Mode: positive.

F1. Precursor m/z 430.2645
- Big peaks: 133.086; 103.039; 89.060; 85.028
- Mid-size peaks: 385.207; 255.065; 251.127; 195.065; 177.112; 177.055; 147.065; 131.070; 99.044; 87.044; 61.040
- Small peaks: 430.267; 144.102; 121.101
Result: C18H40NO10+; most likely C18H36O10 as [M+NH4]+. No structure assigned. (p = 0.87). Eluted at 2.5 min.
Peak formulas, by exact mass: 85.028 = C4H5O2+; 87.044 = C4H7O2+; 89.060 = C4H9O2+; 99.044 = C5H7O2+; 103.039 = C4H7O3+; 121.101 = C9H13+; 131.070 = C6H11O3+; 133.086 = C6H13O3+; 147.065 = C6H11O4+; 177.055 = C10H9O3+; 177.112 = C8H17O4+; 195.065 = C10H11O4+; 385.207 = C16H33O10+ loss of C2H7N; 430.267 = C18H40NO10+ (precursor)
Candidates for C18H36O10 [M+NH4]+, with the chance of each: 0.35 CCOC(=O)COCCOCCOCCOCCOCCOCCOCCO; 0.13 COC(=O)CCOCCOCCOCCOCCOCCOCCOCCO; 0.52 none of these

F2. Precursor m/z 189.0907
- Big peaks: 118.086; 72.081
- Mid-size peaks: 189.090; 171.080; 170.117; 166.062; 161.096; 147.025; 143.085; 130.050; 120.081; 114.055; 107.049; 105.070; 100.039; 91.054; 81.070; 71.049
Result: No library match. No formula scored well. Losses from the precursor: H2O to 171.080, CO to 161.096, CH2O2 to 143.085. By mass alone: 143.085 C11H11+, 120.081 C8H10N+, 107.049 C7H7O+, 105.070 C8H9+, 91.054 C7H7+, 81.070 C6H9+, 72.081 C4H10N+, 71.049 C4H7O+. Eluted at 2.6 min.

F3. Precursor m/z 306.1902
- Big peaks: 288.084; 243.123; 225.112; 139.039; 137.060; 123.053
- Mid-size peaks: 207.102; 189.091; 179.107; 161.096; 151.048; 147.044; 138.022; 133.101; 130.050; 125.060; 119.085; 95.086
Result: Best ion formula, uncertain: C14H28NO6+. Another ion of the same compound would help confirm this. (p = 0.73). Eluted at 2.6 min.
Peak formulas, by exact mass: 95.086 = C7H11+; 119.085 = C9H11+; 130.050 = C5H8NO3+; 133.101 = C10H13+; 137.060 = C8H9O2+; 139.039 = C7H7O3+; 147.044 = C9H7O2+; 161.096 = C11H13O+; 179.107 = C11H15O2+; 189.091 = C12H13O2+; 207.102 = C12H15O3+ loss of C2H13NO3; 225.112 = C12H17O4+ loss of C2H11NO2; 243.123 = C12H19O5+ loss of C2H9NO

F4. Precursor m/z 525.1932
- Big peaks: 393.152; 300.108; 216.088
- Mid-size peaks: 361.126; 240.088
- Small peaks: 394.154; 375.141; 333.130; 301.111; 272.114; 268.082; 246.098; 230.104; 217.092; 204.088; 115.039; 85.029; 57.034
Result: [M+H]+ of C21H28N6O10; best candidate, uncertain: COC(=O)NC(C(=O)OC)C(O)Cc1c(C)nc2n(C)c3c(ncn3C3OC(CO)C(O)C3O)c(=O)n12. Likely class: Purine nucleosides. (p = 0.59). Eluted at 2.4 min.
Peak formulas, by exact mass: 57.034 = C3H5O+; 85.029 = C4H5O2+; 204.088 = C9H10N5O+; 216.088 = C10H10N5O+; 230.104 = C11H12N5O+; 240.088 = C12H10N5O+; 246.098 = C11H12N5O2+; 361.126 = C15H17N6O5+; 375.141 = C16H19N6O5+; 393.152 = C16H21N6O6+
Candidates for C21H28N6O10 [M+H]+, with the chance of each: 0.59 COC(=O)NC(C(=O)OC)C(O)Cc1c(C)nc2n(C)c3c(ncn3C3OC(CO)C(O)C3O)c(=O)n12; 0.41 none of these

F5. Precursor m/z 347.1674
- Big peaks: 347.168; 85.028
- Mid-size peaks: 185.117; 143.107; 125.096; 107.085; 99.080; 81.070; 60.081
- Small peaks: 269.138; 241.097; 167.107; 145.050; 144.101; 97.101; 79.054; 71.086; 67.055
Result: C14H28NaO8+; most likely C14H28O8 as [M+Na]+. No structure assigned. Another ion of the same compound would help confirm this. (p = 0.84). Eluted at 2.5 min.
Peak formulas, by exact mass: 67.055 = C5H7+; 71.086 = C5H11+; 79.054 = C6H7+; 81.070 = C6H9+; 85.028 = C4H5O2+; 97.101 = C7H13+; 99.080 = C6H11O+; 107.085 = C8H11+; 125.096 = C8H13O+; 143.107 = C8H15O2+; 145.050 = C6H9O4+; 167.107 = C10H15O2+; 185.117 = C10H17O3+; 269.138 = C14H21O5+ loss of H7NaO3; 347.168 = C14H28NaO8+ (precursor)

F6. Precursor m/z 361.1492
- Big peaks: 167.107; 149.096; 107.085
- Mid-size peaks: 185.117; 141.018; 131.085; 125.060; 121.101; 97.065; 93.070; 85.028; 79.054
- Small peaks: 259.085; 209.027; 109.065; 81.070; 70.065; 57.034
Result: Best ion formula, uncertain: C16H25O9+. (p = 0.77). Eluted at 2.4 min.
Peak formulas, by exact mass: 57.034 = C3H5O+; 79.054 = C6H7+; 81.070 = C6H9+; 85.028 = C4H5O2+; 93.070 = C7H9+; 97.065 = C6H9O+; 107.085 = C8H11+; 109.065 = C7H9O+; 121.101 = C9H13+; 125.060 = C7H9O2+; 131.085 = C10H11+; 141.018 = C6H5O4+; 149.096 = C10H13O+; 167.107 = C10H15O2+; 185.117 = C10H17O3+

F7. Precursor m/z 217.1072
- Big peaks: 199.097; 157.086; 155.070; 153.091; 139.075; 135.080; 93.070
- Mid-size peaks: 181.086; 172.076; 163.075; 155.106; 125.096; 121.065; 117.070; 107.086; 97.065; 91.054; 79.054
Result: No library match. No formula scored well. Losses from the precursor: H2O to 199.097, 3 H2O to 163.075, C2H4O2 to 157.086, CH2O2 + H2O to 153.091. By mass alone: 157.086 C8H13O3+, 155.106 C9H15O2+, 155.070 C8H11O3+, 125.096 C8H13O+, 107.086 C8H11+, 97.065 C6H9O+, 93.070 C7H9+, 79.054 C6H7+. Eluted at 2.5 min.

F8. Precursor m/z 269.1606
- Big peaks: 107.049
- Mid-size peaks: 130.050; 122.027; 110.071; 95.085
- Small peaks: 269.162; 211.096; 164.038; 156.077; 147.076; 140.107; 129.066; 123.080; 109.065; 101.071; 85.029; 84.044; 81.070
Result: C12H21N4O3+; most likely C12H20N4O3 as [M+H]+. No structure assigned. Likely class: Carboxylic acids and derivatives. (p = 0.90). Eluted at 2.5 min.
Peak formulas, by exact mass: 84.044 = C4H6NO+; 85.029 = C4H5O2+; 95.085 = C7H11+; 101.071 = C4H9N2O+; 107.049 = C7H7O+; 110.071 = C5H8N3+; 123.080 = C8H11O+; 129.066 = C5H9N2O2+; 130.050 = C5H8NO3+; 147.076 = C5H11N2O3+; 269.162 = C12H21N4O3+ (precursor)

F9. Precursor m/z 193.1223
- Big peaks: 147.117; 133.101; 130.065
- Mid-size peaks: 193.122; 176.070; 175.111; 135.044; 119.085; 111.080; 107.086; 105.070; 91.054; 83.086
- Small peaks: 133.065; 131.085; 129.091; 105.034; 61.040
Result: [M+H-H2O]+ of C12H18O3; probably Jasmonic acid, CCC=CCC1C(=O)CCC1CC(=O)O or a near isomer. (p = 0.73). Eluted at 2.6 min.
Peak formulas, by exact mass: 83.086 = C6H11+; 91.054 = C7H7+; 105.034 = C7H5O+ loss of C5H12O; 105.070 = C8H9+ loss of C4H8O2; 107.086 = C8H11+ loss of C4H6O2; 111.080 = C7H11O+ loss of C5H6O; 119.085 = C9H11+ loss of C3H6O2; 129.091 = C7H13O2+ loss of C5H4; 131.085 = C10H11+ loss of C2H6O2; 133.065 = C9H9O+ loss of C3H8O; 133.101 = C10H13+ loss of C2H4O2; 135.044 = C8H7O2+ loss of C4H10; 147.117 = C11H15+ loss of CH2O2; 175.111 = C12H15O+ loss of H2O; 193.122 = C12H17O2+ (precursor)
Candidates for C12H18O3 [M+H-H2O]+, with the chance of each: 0.41 Jasmonic acid, CCC=CCC1C(=O)CCC1CC(=O)O; 0.59 none of these

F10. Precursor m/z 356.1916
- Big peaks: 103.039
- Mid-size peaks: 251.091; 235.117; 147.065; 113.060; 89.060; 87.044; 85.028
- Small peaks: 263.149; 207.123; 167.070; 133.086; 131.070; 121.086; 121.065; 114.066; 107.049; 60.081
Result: Probably not a sample metabolite as such: magnesium adduct ion, MgC16H30NO6+. (p = 0.56). Eluted at 2.5 min.

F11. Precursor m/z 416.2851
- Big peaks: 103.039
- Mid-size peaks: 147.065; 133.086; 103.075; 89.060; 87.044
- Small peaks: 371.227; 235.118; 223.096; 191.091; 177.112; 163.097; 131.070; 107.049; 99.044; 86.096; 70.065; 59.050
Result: C18H42NO9+; most likely C18H38O9 as [M+NH4]+. No structure assigned. Likely class: Organooxygen compounds. (p = 0.74). Eluted at 2.4 min.
Peak formulas, by exact mass: 59.050 = C3H7O+; 87.044 = C4H7O2+; 89.060 = C4H9O2+; 99.044 = C5H7O2+; 103.039 = C4H7O3+; 103.075 = C5H11O2+; 131.070 = C6H11O3+; 133.086 = C6H13O3+; 147.065 = C6H11O4+; 177.112 = C8H17O4+; 191.091 = C8H15O5+; 371.227 = C16H35O9+ loss of C2H7N

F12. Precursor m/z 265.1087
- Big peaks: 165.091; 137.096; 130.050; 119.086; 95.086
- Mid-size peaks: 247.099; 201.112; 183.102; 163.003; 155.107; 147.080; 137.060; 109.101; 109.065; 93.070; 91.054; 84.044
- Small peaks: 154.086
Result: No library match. No formula scored well. Losses from the precursor: H2O to 247.099. By mass alone: 155.107 C9H15O2+, 137.096 C9H13O+, 137.060 C8H9O2+, 119.086 C9H11+, 109.101 C8H13+, 109.065 C7H9O+, 95.086 C7H11+, 93.070 C7H9+, 91.054 C7H7+, 84.044 C4H6NO+. Eluted at 2.6 min.

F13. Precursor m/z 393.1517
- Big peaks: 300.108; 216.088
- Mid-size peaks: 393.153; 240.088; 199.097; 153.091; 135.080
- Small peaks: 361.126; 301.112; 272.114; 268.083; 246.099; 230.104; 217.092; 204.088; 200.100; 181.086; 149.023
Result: [M+H]+ of C16H20N6O6; best candidate, uncertain: COC(=O)NC(C(=O)OC)C(O)Cc1c(C)nc2n(C)c3nc[nH]c3c(=O)n12. A better scan would help confirm this. (p = 0.61). Eluted at 2.5 min.
Peak formulas, by exact mass: 135.080 = C9H11O+; 149.023 = C8H5O3+; 153.091 = C9H13O2+; 181.086 = C10H13O3+; 199.097 = C10H15O4+; 204.088 = C9H10N5O+; 216.088 = C10H10N5O+; 230.104 = C11H12N5O+; 240.088 = C12H10N5O+; 246.099 = C11H12N5O2+; 300.108 = C14H14N5O3+ loss of C2H7NO3; 361.126 = C15H17N6O5+ loss of CH4O; 393.153 = C16H21N6O6+ (precursor)
Candidates for C16H20N6O6 [M+H]+, with the chance of each: 0.61 COC(=O)NC(C(=O)OC)C(O)Cc1c(C)nc2n(C)c3nc[nH]c3c(=O)n12; 0.39 none of these

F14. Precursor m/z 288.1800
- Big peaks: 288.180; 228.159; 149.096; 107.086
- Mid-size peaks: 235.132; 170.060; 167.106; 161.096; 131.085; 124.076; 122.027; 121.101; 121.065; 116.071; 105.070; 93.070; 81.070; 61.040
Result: Best ion formula, uncertain: C14H26NO5+. (p = 0.63). Eluted at 2.5 min.
Peak formulas, by exact mass: 81.070 = C6H9+; 93.070 = C7H9+; 105.070 = C8H9+; 107.086 = C8H11+; 116.071 = C5H10NO2+; 121.065 = C8H9O+; 121.101 = C9H13+; 124.076 = C7H10NO+; 131.085 = C10H11+; 149.096 = C10H13O+; 161.096 = C11H13O+; 167.106 = C10H15O2+; 228.159 = C12H22NO3+ loss of C2H4O2; 235.132 = C14H19O3+ loss of 2 H2O + NH3; 288.180 = C14H26NO5+ (precursor)

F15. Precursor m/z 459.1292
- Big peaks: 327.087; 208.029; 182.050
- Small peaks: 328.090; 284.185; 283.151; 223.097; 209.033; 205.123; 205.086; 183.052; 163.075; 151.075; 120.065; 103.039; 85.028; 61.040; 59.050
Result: [M+H]+ of C16H22N6O8S, probably CSc1nc(NC(=O)NC(C(=O)O)C(C)O)c2ncn(C3OC(CO)C(O)C3O)c2n1. Likely class: Purine nucleosides. (p = 0.74). Eluted at 2.5 min.
Peak formulas, by exact mass: 182.050 = C6H8N5S+; 208.029 = C7H6N5OS+; 327.087 = C11H15N6O4S+
Candidates for C16H22N6O8S [M+H]+, with the chance of each: 0.74 CSc1nc(NC(=O)NC(C(=O)O)C(C)O)c2ncn(C3OC(CO)C(O)C3O)c2n1; 0.26 none of these

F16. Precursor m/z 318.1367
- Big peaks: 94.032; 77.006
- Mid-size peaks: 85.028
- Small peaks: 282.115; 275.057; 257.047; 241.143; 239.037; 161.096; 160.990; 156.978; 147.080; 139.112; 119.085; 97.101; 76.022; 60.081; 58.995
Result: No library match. Formula candidates: C14H24NO5S+ (score 0.70, explains 84%). If right, neutral C14H23NO5S, [M+H]+. If C14H24NO5S+: main product ions: 161.096 C11H13O+, 160.990 C5H5O4S+, 139.112 C9H15O+, 94.032 C2H8NOS+, 85.028 C4H5O2+, 77.006 C2H5OS+, 60.081 C3H10N+. Eluted at 2.5 min.

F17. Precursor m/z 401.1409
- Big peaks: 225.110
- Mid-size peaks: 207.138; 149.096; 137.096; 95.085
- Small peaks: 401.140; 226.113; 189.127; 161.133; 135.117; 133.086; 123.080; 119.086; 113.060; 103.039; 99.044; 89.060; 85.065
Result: Best ion formula, uncertain: C16H26NaO10+. (p = 0.56). Eluted at 2.4 min.
Peak formulas, by exact mass: 89.060 = C4H9O2+; 95.085 = C7H11+; 99.044 = C5H7O2+; 103.039 = C4H7O3+; 119.086 = C9H11+; 123.080 = C8H11O+; 133.086 = C6H13O3+; 135.117 = C10H15+; 137.096 = C9H13O+; 149.096 = C10H13O+; 161.133 = C12H17+; 189.127 = C13H17O+; 207.138 = C13H19O2+; 225.110 = C10H18NaO4+; 401.140 = C16H26NaO10+ (precursor)

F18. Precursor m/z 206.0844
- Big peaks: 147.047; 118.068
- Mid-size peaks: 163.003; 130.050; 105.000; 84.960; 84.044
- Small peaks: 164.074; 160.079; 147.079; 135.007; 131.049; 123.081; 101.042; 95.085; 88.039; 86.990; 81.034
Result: [M+H]+ of C8H15NO3S; best candidate, uncertain: N-Acetyl-S-propyl-cysteine, CCCSCC(NC(C)=O)C(=O)O. Likely class: Carboxylic acids and derivatives. (p = 0.65). Eluted at 2.4 min.
Peak formulas, by exact mass: 81.034 = C5H5O+; 84.044 = C4H6NO+; 86.990 = C3H3OS+; 88.039 = C3H6NO2+; 95.085 = C7H11+; 105.000 = C3H5O2S+; 118.068 = C5H12NS+ loss of C3H4O3; 130.050 = C5H8NO3+ loss of C3H8S; 147.047 = C6H11O2S+ loss of C2H5NO; 160.079 = C7H14NOS+ loss of CH2O2; 164.074 = C6H14NO2S+ loss of C2H2O
Candidates for C8H15NO3S [M+H]+, with the chance of each: 0.65 N-Acetyl-S-propyl-cysteine, CCCSCC(NC(C)=O)C(=O)O; 0.35 none of these

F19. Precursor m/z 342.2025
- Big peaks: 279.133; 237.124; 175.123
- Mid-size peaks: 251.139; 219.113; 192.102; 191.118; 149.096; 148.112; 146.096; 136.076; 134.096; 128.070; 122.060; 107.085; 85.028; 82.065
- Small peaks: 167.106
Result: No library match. Formula candidates: C16H28N3O5+ (score 0.22, explains 92%). Losses from the precursor: C3H9NO2 to 251.139. By mass alone: 149.096 C10H13O+, 148.112 C10H14N+, 146.096 C10H12N+, 136.076 C8H10NO+, 134.096 C9H12N+, 128.070 C6H10NO2+, 122.060 C7H8NO+, 107.085 C8H11+, 85.028 C4H5O2+, 82.065 C5H8N+. Eluted at 2.4 min.

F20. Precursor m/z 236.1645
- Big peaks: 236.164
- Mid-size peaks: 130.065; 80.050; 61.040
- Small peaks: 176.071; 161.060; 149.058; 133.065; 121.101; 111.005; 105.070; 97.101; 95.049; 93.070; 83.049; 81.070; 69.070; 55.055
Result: [M]+ of C14H22NO2; best candidate, uncertain: 9-pyridin-1-ium-1-ylnonanoic acid, O=C(O)CCCCCCCC[n+]1ccccc1. Eluted at 2.5 min.

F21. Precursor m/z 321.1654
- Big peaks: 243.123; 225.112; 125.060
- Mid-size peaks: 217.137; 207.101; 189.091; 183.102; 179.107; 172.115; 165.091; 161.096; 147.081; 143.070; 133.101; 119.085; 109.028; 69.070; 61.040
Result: Best ion formula, uncertain: C13H25N2O7+. This spectrum alone may not be enough to confirm it. (p = 0.76). Eluted at 2.5 min.
Peak formulas, by exact mass: 69.070 = C5H9+; 109.028 = C6H5O2+; 119.085 = C9H11+; 125.060 = C7H9O2+; 133.101 = C10H13+; 143.070 = C7H11O3+; 147.081 = C10H11O+; 161.096 = C11H13O+; 165.091 = C10H13O2+; 179.107 = C11H15O2+; 183.102 = C10H15O3+; 189.091 = C12H13O2+; 207.101 = C12H15O3+; 225.112 = C12H17O4+ loss of CH8N2O3; 243.123 = C12H19O5+ loss of CH6N2O2

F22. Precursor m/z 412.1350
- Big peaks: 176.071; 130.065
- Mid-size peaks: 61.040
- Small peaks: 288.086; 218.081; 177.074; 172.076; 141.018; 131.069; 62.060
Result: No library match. Formula candidates: C17H22N3O9+ (score 0.68, explains 100%). If right, neutral C17H21N3O9, [M+H]+. If C17H22N3O9+: main product ions: 176.071 C10H10NO2+, 130.065 C9H8N+. Eluted at 2.5 min.

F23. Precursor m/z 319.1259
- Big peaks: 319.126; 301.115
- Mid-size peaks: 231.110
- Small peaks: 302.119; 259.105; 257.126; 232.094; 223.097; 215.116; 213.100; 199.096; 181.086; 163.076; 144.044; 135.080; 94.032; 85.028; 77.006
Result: C14H20N2NaO5+; most likely C14H20N2O5 as [M+Na]+. No structure assigned. (p = 0.85). Eluted at 2.4 min.
Peak formulas, by exact mass: 85.028 = C4H5O2+; 135.080 = C9H11O+; 163.076 = C10H11O2+; 213.100 = C11H14N2NaO+; 215.116 = C11H16N2NaO+; 223.097 = C12H15O4+ loss of C2H5N2NaO; 231.110 = C11H16N2NaO2+ loss of C3H4O3; 232.094 = C11H15NNaO3+ loss of C3H5NO2; 257.126 = C13H18N2NaO2+ loss of CH2O3; 301.115 = C14H18N2NaO4+ loss of H2O; 319.126 = C14H20N2NaO5+ (precursor)
Candidates for C14H20N2O5 [M+Na]+, with the chance of each: 0.13 CC(=O)NC(CCCCn1c(C=O)ccc1CO)C(=O)O (in silico); 0.10 CC=CC1CC(C(=O)O)N2C(=O)CC(O)C(NC(C)=O)C12; 0.77 none of these

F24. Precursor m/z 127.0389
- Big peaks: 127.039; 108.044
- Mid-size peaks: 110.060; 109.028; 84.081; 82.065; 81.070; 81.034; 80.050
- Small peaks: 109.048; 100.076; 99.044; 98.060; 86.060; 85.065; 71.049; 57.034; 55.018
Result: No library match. No formula scored well. Losses from the precursor: H2O to 109.028, CO to 99.044, CH2O2 to 81.034. By mass alone: 109.028 C6H5O2+, 99.044 C5H7O2+, 81.034 C5H5O+, 71.049 C4H7O+, 57.034 C3H5O+, 55.018 C3H3O+. Eluted at 2.4 min.

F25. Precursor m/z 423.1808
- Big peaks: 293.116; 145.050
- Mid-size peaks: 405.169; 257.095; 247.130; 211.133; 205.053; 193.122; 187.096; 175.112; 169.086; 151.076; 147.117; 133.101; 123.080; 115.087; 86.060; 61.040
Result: [M+H]+ of C17H30N2O8S; best candidate, uncertain: CC(C)(CO)C(O)C(=O)NCCC(=O)NCCSC(=O)CC(O)CCC(=O)O. (p = 0.63). Eluted at 2.4 min.
Peak formulas, by exact mass: 86.060 = C4H8NO+; 115.087 = C5H11N2O+; 123.080 = C8H11O+; 133.101 = C10H13+; 145.050 = C6H9O4+; 147.117 = C11H15+; 151.076 = C9H11O2+; 169.086 = C9H13O3+; 175.112 = C12H15O+; 187.096 = C9H15O4+; 193.122 = C12H17O2+; 205.053 = C8H13O4S+; 211.133 = C12H19O3+; 247.130 = C10H19N2O5+; 257.095 = C11H17N2O3S+; 293.116 = C11H21N2O5S+; 405.169 = C17H29N2O7S+ loss of H2O
Candidates for C17H30N2O8S [M+H]+, with the chance of each: 0.63 CC(C)(CO)C(O)C(=O)NCCC(=O)NCCSC(=O)CC(O)CCC(=O)O; 0.37 none of these

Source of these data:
Species: Homo sapiens
Mass spectrometer: Q Exactive
Preparation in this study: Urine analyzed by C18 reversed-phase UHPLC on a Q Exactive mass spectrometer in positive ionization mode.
Clinical group: healthy
Material: urine
Method: C18 RP-UHPLC positive mode, Q Exactive
Study: SEED Grants - - Urine
